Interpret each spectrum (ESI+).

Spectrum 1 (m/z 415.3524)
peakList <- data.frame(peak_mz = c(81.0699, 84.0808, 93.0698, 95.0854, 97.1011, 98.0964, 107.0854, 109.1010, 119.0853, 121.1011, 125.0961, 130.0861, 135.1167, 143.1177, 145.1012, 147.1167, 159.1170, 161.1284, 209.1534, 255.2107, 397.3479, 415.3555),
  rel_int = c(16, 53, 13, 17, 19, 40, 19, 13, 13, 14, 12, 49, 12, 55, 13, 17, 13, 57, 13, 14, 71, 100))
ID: Small ions: 161.1284 C7H17N2O2+, 159.1170 C12H15+, 147.1167 C11H15+, 143.1177 C7H15N2O+, 135.1167 C10H15+, 130.0861 C6H12NO2+, 125.0961 C8H13O+, 119.0853 C9H11+, 109.1010 C8H13+, 107.0854 C8H11+, 98.0964 C6H12N+, 97.1011 C7H13+, 95.0854 C7H11+, 93.0698 C7H9+, 84.0808 C5H10N+, 81.0699 C6H9+. No confident formula. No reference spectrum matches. Retention time: 286 s.

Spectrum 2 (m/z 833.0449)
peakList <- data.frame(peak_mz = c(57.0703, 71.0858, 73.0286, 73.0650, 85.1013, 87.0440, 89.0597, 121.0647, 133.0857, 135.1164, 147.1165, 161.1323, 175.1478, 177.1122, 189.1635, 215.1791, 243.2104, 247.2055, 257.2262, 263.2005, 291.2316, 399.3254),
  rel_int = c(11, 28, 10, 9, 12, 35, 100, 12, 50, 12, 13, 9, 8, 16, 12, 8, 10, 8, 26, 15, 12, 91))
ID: Small ions: 161.1323 C12H17+, 147.1165 C11H15+, 135.1164 C10H15+, 121.0647 C8H9O+, 89.0597 C4H9O2+, 87.0440 C4H7O2+, 85.1013 C6H13+, 73.0650 C4H9O+, 73.0286 C3H5O2+, 71.0858 C5H11+, 57.0703 C4H9+. No confident formula. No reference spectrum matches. Retention time: 392 s.

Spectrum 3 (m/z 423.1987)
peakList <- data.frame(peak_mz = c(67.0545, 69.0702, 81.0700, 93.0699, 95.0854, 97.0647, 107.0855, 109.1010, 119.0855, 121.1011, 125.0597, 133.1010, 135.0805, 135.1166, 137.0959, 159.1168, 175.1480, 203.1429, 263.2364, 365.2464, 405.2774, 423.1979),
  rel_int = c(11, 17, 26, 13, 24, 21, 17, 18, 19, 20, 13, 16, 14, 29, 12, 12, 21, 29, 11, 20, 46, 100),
  label = c("C5H7+", "C5H9+", "C6H9+", "C7H9+", "C7H11+", "C6H9O+", "C8H11+", "C8H13+", "C9H11+", NA, "C7H9O2+", NA, "C9H11O+", "C10H15+", "C9H13O+", "C12H15+", "C13H19+", "C14H19O+", NA, NA, NA, "C20H32NaO8+ (precursor)"))
ID: C20H32NaO8+; most likely C20H32O8 as [M+Na]+. No structure assigned. Likely class: Carboxylic acids and derivatives. This ion alone may not settle the call. Retention time: 409 s.

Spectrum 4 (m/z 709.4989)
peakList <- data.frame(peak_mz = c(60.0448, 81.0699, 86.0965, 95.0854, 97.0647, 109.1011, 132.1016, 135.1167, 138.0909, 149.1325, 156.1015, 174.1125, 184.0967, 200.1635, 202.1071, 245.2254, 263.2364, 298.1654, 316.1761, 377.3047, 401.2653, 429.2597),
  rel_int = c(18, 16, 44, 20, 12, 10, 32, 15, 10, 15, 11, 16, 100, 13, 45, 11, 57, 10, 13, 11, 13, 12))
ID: Small ions: 174.1125 C8H16NO3+, 156.1015 C8H14NO2+, 149.1325 C11H17+, 138.0909 C8H12NO+, 135.1167 C10H15+, 132.1016 C6H14NO2+, 109.1011 C8H13+, 97.0647 C6H9O+, 95.0854 C7H11+, 86.0965 C5H12N+, 81.0699 C6H9+, 60.0448 C2H6NO+. Ranked ion formulas (unconfirmed): C39H69N2O9+, score 0.46. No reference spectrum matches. Retention time: 541 s.

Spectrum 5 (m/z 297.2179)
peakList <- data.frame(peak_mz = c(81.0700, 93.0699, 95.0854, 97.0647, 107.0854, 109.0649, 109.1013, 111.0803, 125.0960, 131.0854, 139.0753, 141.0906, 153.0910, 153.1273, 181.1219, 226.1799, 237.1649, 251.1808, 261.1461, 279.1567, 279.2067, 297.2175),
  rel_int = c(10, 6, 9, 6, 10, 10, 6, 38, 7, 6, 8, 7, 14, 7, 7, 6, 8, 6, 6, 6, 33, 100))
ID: Losses from the precursor: H2O to 279.2067. Ranked ion formulas (unconfirmed): C16H29N2O3+, score 0.71. Top candidate: [M+H]+ of C16H28N2O3. Assuming C16H29N2O3+: fragment formulas: 279.2067 C16H27N2O2+, 226.1799 C13H24NO2+, 181.1219 C11H17O2+, 153.1273 C10H17O+, 153.0910 C9H13O2+, 141.0906 C8H13O2+, 139.0753 C8H11O2+, 131.0854 C10H11+, 125.0960 C8H13O+, 111.0803 C7H11O+, 109.1013 C8H13+, 109.0649 C7H9O+, 107.0854 C8H11+, 97.0647 C6H9O+, 95.0854 C7H11+, 93.0699 C7H9+, 81.0700 C6H9+. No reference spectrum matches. Retention time: 233 s.

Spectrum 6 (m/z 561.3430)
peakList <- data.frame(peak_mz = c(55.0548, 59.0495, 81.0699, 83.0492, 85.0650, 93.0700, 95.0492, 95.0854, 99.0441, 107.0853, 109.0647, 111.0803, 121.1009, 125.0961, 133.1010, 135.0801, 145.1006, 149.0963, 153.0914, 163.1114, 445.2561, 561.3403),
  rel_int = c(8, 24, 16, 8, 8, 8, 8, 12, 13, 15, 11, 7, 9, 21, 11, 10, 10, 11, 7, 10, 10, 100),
  label = c("C4H7+", "C3H7O+", "C6H9+", "C5H7O+", "C5H9O+", "C7H9+", "C6H7O+", "C7H11+", "C5H7O2+", "C8H11+", "C7H9O+", "C7H11O+", NA, "C8H13O+", NA, "C9H11O+", NA, "C10H13O+", "C9H13O2+", "C11H15O+", NA, "C32H49O8+ (precursor)"))
ID: Tentative composition C32H49O8+. A better scan would help confirm this. Retention time: 312 s.

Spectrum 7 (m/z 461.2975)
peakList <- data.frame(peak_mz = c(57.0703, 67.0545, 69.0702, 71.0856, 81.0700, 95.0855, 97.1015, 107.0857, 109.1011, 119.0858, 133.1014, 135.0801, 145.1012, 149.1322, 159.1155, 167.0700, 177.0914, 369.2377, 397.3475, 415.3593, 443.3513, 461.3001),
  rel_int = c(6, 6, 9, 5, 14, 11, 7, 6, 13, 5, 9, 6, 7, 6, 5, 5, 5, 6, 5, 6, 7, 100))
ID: Small ions: 149.1322 C11H17+, 135.0801 C9H11O+, 119.0858 C9H11+, 109.1011 C8H13+, 107.0857 C8H11+, 97.1015 C7H13+, 95.0855 C7H11+, 81.0700 C6H9+, 71.0856 C5H11+, 69.0702 C5H9+, 67.0545 C5H7+. No confident formula. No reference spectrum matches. Retention time: 483 s.

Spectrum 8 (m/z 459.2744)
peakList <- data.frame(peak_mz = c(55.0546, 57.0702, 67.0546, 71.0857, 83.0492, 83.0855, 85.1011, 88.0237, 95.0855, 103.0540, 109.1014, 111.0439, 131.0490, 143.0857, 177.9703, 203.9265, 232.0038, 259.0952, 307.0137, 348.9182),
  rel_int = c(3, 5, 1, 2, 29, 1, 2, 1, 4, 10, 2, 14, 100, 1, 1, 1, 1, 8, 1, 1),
  label = c(NA, "C4H9+", NA, NA, "C5H7O+", NA, NA, NA, "C7H11+", "C8H7+", NA, "C6H7O2+", "C9H7O+", NA, NA, NA, NA, NA, NA, NA))
ID: Tentative composition C27H39O6+. Retention time: 518 s.

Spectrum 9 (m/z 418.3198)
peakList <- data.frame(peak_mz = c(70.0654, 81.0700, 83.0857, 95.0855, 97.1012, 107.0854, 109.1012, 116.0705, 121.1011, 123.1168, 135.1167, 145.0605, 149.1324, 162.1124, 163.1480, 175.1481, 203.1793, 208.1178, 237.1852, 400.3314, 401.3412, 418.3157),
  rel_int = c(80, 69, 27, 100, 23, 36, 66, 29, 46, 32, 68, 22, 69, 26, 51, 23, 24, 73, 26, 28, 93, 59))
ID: Small ions: 163.1480 C12H19+, 162.1124 C7H16NO3+, 149.1324 C11H17+, 145.0605 C5H9N2O3+, 135.1167 C10H15+, 123.1168 C9H15+, 116.0705 C5H10NO2+, 109.1012 C8H13+, 107.0854 C8H11+, 97.1012 C7H13+, 95.0855 C7H11+, 83.0857 C6H11+, 81.0700 C6H9+, 70.0654 C4H8N+. No confident formula. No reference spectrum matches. Retention time: 363 s.

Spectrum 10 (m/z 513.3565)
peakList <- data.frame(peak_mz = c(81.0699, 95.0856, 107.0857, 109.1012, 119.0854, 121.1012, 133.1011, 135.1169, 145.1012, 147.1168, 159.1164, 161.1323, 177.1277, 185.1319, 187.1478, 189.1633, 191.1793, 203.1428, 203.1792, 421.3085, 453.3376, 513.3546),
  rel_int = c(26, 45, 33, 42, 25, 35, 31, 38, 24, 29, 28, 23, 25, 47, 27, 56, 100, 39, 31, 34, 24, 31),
  label = c("C6H9+", "C7H11+", "C8H11+", "C8H13+", "C9H11+", NA, NA, "C10H15+", NA, "C11H15+", "C12H15+", "C12H17+", "C12H17O+", "C14H17+", "C14H19+", "C14H21+", "C14H23+", "C14H19O+", "C15H23+", NA, NA, "C32H49O5+ (precursor)"))
ID: Tentative composition C32H49O5+. A better scan would help confirm this. Retention time: 442 s.

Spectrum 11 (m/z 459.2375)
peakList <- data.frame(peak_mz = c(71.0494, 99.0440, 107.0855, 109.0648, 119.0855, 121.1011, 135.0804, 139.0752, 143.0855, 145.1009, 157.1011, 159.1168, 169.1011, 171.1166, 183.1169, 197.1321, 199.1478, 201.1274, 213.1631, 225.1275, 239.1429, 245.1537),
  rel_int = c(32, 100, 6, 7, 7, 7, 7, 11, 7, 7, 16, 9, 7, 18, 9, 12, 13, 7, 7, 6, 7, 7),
  label = c("C4H7O+", "C5H7O2+", "C8H11+", "C7H9O+", "C9H11+", NA, "C9H11O+", "C8H11O2+", "C11H11+", NA, "C12H13+", "C12H15+", "C13H13+", "C13H15+", "C14H15+", "C15H17+", "C15H19+", "C14H17O+", "C16H21+", "C16H17O+", "C17H19O+", "C16H21O2+"))
ID: Tentative composition C26H35O7+. Retention time: 212 s.

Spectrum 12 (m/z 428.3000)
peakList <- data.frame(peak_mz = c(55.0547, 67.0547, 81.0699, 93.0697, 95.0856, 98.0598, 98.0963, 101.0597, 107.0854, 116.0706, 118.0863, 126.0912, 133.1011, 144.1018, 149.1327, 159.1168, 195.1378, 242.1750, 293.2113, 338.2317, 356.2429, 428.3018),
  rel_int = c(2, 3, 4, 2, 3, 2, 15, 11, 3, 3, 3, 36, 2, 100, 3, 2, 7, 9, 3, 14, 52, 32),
  label = c(NA, NA, "C6H9+", NA, NA, NA, "C6H12N+", "C5H9O2+", NA, NA, NA, "C7H12NO+", NA, "C7H14NO2+", NA, NA, "C12H19O2+", "C13H24NO3+", NA, "C19H32NO4+ loss of C4H10O2", "C19H34NO5+ loss of C4H8O", "C23H42NO6+ (precursor)"))
ID: Tentative composition C23H42NO6+. Retention time: 242 s.

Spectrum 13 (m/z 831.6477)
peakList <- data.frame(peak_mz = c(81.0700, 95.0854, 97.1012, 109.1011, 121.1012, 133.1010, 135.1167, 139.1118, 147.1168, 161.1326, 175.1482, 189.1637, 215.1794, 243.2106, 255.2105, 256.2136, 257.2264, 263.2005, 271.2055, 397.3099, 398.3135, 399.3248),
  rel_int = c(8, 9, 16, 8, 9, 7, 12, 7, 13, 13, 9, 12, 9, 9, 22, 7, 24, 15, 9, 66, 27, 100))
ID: Small ions: 161.1326 C12H17+, 147.1168 C11H15+, 139.1118 C9H15O+, 135.1167 C10H15+, 109.1011 C8H13+, 97.1012 C7H13+, 95.0854 C7H11+, 81.0700 C6H9+. No confident formula. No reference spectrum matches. Retention time: 466 s.

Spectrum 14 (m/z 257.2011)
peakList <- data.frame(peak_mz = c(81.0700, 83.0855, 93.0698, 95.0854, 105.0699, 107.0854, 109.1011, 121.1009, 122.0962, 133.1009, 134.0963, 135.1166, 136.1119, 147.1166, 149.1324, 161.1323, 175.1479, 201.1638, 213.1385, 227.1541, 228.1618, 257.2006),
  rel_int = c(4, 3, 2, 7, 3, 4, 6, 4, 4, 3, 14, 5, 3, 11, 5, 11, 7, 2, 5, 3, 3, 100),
  label = c("C6H9+", "C6H11+", "C7H9+", "C7H11+", "C8H9+", "C8H11+", "C8H13+", NA, "C8H12N+", NA, "C9H12N+", "C10H15+", "C9H14N+", "C11H15+", "C11H17+", "C12H17+ loss of C5H8N2", "C13H19+ loss of C4H6N2", "C15H21+ loss of C2H4N2", "C14H17N2+ loss of C3H8", "C15H19N2+ loss of C2H6", "C15H20N2+•", "C17H25N2+ (precursor)"))
ID: Tentative composition C17H25N2+. Retention time: 299 s.

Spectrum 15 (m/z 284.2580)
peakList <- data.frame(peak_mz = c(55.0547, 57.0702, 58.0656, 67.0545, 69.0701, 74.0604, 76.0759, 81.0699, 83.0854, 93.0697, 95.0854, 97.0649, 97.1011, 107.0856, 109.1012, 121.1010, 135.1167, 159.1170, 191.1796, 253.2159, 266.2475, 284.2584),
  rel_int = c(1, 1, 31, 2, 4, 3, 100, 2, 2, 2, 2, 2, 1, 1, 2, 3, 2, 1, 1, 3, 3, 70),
  label = c(NA, NA, "C3H8N+", NA, "C5H9+", NA, "C3H10NO+", NA, NA, NA, NA, NA, NA, NA, NA, NA, NA, NA, NA, NA, NA, "C17H34NO2+ (precursor)"))
ID: C17H34NO2+; most likely C17H33NO2 as [M+H]+. No structure assigned. Retention time: 390 s.

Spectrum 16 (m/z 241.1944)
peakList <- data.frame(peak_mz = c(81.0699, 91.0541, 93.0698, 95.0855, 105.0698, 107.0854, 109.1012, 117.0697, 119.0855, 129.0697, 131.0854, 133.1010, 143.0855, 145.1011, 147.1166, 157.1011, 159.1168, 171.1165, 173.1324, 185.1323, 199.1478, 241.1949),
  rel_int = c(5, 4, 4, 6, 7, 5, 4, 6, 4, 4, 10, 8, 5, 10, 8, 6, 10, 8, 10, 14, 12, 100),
  label = c("C6H9+", "C7H7+", "C7H9+", "C7H11+", "C8H9+", "C8H11+", "C8H13+", "C9H9+", "C9H11+", "C10H9+", "C10H11+", NA, "C11H11+ loss of C7H14", NA, "C11H15+ loss of C7H10", "C12H13+ loss of C6H12", "C12H15+ loss of C6H10", "C13H15+ loss of C5H10", "C13H17+ loss of C5H8", "C14H17+ loss of C4H8", "C15H19+ loss of C3H6", "C18H25+ (precursor)"))
ID: C18H25+; most likely C18H28O2 as [M+H-2H2O]+. No structure assigned. Retention time: 394 s.
Ranked candidates: 19 norandrosterone, CC12CCC3C4CCC(O)CC4CCC3C1CCC2=O as [M+H-2H2O]+, p=0.13; CC1=C2CCC3C4=C(CCC3C2CC1)CC(O)CC4 as [M+H-H2O]+, p=0.08; CC12CCC3C4=C(CCCC4)CCC3C1CCC2=O as [M+H-H2O]+, p=0.03; something else, p=0.76

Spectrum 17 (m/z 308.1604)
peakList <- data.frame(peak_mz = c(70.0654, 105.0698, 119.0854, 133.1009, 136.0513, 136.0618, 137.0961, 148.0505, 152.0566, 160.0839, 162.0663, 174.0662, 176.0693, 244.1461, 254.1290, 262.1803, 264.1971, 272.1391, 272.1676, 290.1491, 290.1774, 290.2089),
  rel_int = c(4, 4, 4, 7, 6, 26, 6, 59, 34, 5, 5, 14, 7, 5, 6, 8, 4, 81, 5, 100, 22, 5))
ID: Losses from the precursor: H2O to 290.1491, 2 H2O to 272.1391. Ranked ion formulas (unconfirmed): C15H22N3O4+, score 0.88. Top candidate: [M+H]+ of C15H21N3O4. Assuming C15H22N3O4+: main product ions: 290.1491 C15H20N3O3+, 272.1391 C15H18N3O2+, 254.1290 C15H16N3O+, 174.0662 C9H8N3O+, 162.0663 C8H8N3O+, 148.0505 C7H6N3O+, 137.0961 C9H13O+, 136.0513 C6H6N3O+, 119.0854 C9H11+. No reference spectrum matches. Retention time: 173 s.

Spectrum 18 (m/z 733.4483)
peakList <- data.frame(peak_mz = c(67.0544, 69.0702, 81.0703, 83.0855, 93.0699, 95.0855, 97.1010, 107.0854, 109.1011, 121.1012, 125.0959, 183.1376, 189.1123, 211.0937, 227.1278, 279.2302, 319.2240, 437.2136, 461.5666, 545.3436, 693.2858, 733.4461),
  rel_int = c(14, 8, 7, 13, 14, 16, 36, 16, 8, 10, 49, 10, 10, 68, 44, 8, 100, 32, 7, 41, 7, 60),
  label = c("C5H7+", "C5H9+", "C6H9+", "C6H11+", "C7H9+", "C7H11+", "C7H13+", "C8H11+", "C8H13+", NA, "C8H13O+", "C11H19O2+", "C9H17O4+", "C9H16NaO4+", "C12H19O4+", "C16H32NaO2+", "C18H32NaO3+", "C21H34NaO8+", NA, "C30H50NaO7+", NA, "C39H66NaO11+ (precursor)"))
ID: Tentative composition C39H66NaO11+. Retention time: 471 s.

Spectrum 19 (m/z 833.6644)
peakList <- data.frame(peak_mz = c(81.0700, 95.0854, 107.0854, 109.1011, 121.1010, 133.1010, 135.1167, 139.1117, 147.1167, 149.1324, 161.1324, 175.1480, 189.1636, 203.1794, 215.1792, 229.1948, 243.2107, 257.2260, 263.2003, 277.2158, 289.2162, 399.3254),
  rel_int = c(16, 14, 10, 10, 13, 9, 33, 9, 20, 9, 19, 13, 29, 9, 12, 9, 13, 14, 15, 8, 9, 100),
  label = c("C6H9+", "C7H11+", "C8H11+", "C8H13+", NA, NA, "C10H15+", "C9H15O+", "C11H15+", "C11H17+", "C12H17+", "C13H19+", "C14H21+", "C15H23+", "C16H23+", "C17H25+", "C18H27+", "C19H29+", "C17H27O2+", "C18H29O2+", "C19H29O2+", "C27H43O2+"))
ID: Tentative composition C54H89O6+. Retention time: 447 s.

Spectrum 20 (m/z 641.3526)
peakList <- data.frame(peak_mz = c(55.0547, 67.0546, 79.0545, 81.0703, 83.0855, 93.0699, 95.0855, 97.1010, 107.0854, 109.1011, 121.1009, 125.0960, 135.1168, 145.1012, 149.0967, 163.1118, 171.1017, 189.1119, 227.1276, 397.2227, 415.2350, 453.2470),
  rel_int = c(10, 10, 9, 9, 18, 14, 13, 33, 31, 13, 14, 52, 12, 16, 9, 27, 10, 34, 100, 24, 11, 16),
  label = c("C4H7+", "C5H7+", "C6H7+", "C6H9+", "C6H11+", "C7H9+", "C7H11+", "C7H13+", "C8H11+", "C8H13+", NA, "C8H13O+", "C10H15+", NA, "C10H13O+", "C11H15O+", "C9H15O3+", "C9H17O4+", "C12H19O4+", "C21H33O7+", NA, "C24H37O8+"))
ID: C33H53O12+; most likely C33H52O12 as [M+H]+. No structure assigned. Retention time: 361 s.

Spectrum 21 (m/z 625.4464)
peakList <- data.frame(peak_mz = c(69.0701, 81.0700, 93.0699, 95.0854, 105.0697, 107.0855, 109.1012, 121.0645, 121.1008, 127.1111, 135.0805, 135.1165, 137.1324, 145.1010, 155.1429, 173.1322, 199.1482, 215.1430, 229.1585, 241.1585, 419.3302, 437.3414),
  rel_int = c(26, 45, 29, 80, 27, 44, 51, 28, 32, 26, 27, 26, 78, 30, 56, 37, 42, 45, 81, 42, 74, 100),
  label = c("C5H9+", "C6H9+", "C7H9+", "C7H11+", "C8H9+", "C8H11+", "C8H13+", "C8H9O+", NA, "C8H15O+", "C9H11O+", "C10H15+", "C10H17+", NA, "C10H19O+", "C13H17+", "C15H19+", "C15H19O+", "C16H21O+", "C17H21O+", "C30H43O+", "C30H45O2+"))
ID: Ion formula C39H61O6+; adduct and structure open. A better scan would help confirm this. Retention time: 467 s.

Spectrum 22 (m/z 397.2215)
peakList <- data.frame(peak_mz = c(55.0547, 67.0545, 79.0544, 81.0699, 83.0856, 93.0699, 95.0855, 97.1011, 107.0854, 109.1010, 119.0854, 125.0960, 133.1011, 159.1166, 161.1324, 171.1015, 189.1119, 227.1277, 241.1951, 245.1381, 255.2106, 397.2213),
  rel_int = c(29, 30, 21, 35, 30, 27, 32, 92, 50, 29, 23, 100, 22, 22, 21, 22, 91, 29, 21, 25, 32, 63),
  label = c("C4H7+", "C5H7+", "C6H7+", "C6H9+", "C6H11+", "C7H9+", "C7H11+", "C7H13+", "C8H11+", "C8H13+", "C9H11+", "C8H13O+", NA, "C12H15+", "C12H17+", "C9H15O3+", "C9H17O4+", "C12H19O4+", "C18H25+", "C12H21O5+", "C19H27+", "C21H33O7+ (precursor)"))
ID: Tentative composition C21H33O7+. This ion alone may not settle the call. Retention time: 412 s.

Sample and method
Source given for the study: environmental samples
Instrument: Q Exactive
Method: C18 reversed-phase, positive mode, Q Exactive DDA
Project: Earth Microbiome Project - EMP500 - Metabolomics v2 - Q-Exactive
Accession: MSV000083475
